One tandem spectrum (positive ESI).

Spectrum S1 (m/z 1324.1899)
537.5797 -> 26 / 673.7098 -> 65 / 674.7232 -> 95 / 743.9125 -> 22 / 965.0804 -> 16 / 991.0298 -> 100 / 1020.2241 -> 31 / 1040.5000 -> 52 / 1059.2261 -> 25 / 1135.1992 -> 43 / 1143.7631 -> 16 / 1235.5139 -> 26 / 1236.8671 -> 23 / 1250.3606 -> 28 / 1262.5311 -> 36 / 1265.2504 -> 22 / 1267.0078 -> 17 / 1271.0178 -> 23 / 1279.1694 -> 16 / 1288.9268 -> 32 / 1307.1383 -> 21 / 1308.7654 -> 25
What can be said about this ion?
The ion is C90H156NaO4+. Another ion of the same compound would help confirm this. Elutes at 29.4 min.

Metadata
Source: Homo sapiens
Mass spectrometer: LTQ Orbitrap Velos
Preparation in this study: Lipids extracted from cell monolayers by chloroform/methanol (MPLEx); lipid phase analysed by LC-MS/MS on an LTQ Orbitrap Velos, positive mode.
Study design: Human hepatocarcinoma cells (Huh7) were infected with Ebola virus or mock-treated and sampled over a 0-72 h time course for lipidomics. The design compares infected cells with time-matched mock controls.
Run details: treatment: Ebola virus infection; material: hepatocarcinoma cell line cells; method: lipidomics LC-MS/MS positive mode, LTQ Orbitrap Velos; time: 24 h; extract: chloroform/methanol lipid phase (MPLEx)
Dataset: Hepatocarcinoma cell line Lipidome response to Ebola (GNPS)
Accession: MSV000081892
